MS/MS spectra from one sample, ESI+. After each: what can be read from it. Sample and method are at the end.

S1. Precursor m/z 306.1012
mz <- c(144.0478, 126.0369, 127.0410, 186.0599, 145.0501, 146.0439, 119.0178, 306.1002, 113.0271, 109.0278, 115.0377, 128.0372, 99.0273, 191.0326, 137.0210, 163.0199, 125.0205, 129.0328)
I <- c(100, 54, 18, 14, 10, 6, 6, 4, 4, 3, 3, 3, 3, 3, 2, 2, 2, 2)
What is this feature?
Ion C12H20NO6S+, likely [M+H]+ of C12H19NO6S; structure open. A better scan would help confirm this. Estimated probability 0.88. It comes off at 27 s.
Peak formulas, by exact mass: 126.0369 = C6H8NS+ | 144.0478 = C6H10NOS+ | 306.1002 = C12H20NO6S+ precursor
Chance of each structure for C12H19NO6S [M+H]+: Cc1ncsc1CCOC1OC(CO)C(O)C(O)C1O (in silico) 0.16 | other 0.84

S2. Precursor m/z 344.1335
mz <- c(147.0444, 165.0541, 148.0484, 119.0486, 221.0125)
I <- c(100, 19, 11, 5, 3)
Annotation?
Tentatively Coumaroyl Hexoside, O=C(C=Cc1ccc(O)cc1)OC1OC(CO)C(O)C(O)C1O or a related isomer (C15H18O8, [M+NH4]+). Likely class: Cinnamic acids and derivatives. Estimated probability 0.57. It comes off at 148 s.
Peak formulas, by exact mass: 119.0486 = C8H7O+ | 147.0444 = C9H7O2+ | 165.0541 = C9H9O3+
Chance of each structure for C15H18O8 [M+NH4]+: Coumaroyl Hexoside, O=C(C=Cc1ccc(O)cc1)OC1OC(CO)C(O)C(O)C1O 0.57 | O=C(C=Cc1ccccc1O)OC1OC(CO)C(O)C(O)C1O 0.05 | O=C(C=Cc1ccc(O)cc1)OCC1OC(O)C(O)C(O)C1O 0.04 | O=C(O)C=Cc1ccc(OC2OC(CO)C(O)C(O)C2O)cc1 0.04 | other 0.30

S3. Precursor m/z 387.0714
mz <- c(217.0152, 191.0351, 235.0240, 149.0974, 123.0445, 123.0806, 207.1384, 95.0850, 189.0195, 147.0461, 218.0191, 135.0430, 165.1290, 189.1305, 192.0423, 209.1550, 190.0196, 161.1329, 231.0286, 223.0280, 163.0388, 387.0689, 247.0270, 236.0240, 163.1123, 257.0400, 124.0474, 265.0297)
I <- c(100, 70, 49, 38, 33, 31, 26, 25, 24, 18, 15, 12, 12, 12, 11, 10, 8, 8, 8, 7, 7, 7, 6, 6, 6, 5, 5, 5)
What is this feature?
Best ion formula, uncertain: C19H15O9+. It comes off at 191 s.

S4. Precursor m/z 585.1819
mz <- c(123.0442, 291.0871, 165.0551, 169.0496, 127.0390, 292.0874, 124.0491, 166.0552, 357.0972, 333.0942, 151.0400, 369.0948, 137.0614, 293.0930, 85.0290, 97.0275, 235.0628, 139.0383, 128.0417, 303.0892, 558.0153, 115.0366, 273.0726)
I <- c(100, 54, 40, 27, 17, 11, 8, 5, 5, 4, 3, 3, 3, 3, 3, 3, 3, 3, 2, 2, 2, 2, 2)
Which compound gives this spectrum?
Tentatively 3-hydroxyphloretin 2'-O-xylosylglucoside, O=C(CCc1ccc(O)c(O)c1)c1c(O)cc(O)cc1OC1OC(COC2OCC(O)C(O)C2O)C(O)C(O)C1O or a related isomer (C26H32O15, [M+H]+). Likely class: Flavonoids. Estimated probability 0.52. It comes off at 225 s.
Peak formulas, by exact mass: 123.0442 = C7H7O2+ | 127.0390 = C6H7O3+ | 165.0551 = C9H9O3+ | 169.0496 = C8H9O4+ | 291.0871 = C15H15O6+ | 357.0972 = C19H17O7+

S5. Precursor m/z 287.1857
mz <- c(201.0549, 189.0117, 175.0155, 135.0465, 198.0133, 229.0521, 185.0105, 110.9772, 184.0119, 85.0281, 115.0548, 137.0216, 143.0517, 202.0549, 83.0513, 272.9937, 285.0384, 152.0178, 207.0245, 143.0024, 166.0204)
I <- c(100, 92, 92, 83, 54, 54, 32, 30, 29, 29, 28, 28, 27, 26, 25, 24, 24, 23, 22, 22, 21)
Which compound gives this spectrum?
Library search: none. No confident formula. Fragments with one fitting formula: 85.0281 C4H5O2+. It comes off at 241 s.

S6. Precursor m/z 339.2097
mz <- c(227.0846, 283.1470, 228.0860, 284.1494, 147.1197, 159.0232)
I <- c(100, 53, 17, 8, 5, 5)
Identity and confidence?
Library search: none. Formula candidates: C18H31N2O2S+ 0.14. Precursor loses C4H8 to 283.1470. It comes off at 449 s.

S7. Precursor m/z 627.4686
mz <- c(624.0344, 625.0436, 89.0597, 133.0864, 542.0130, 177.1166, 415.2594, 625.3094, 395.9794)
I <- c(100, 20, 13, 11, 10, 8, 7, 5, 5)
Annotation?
The ion is C32H67O11+. A better scan would help confirm this. Much of the strong signal is not assigned to this ion. It comes off at 464 s.

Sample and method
Source given for the study: food metagenome
MS platform: maXis
Run details: extract: ethanol-water (19:1); setting: solid material, frozen; food category: food_source_plant; material: Apple_raw; method: C18 reverse phase UHPLC, ESI positive, Bruker maXis impact HD
Dataset: GFOP - Food - Beverage - Data set 1
Repository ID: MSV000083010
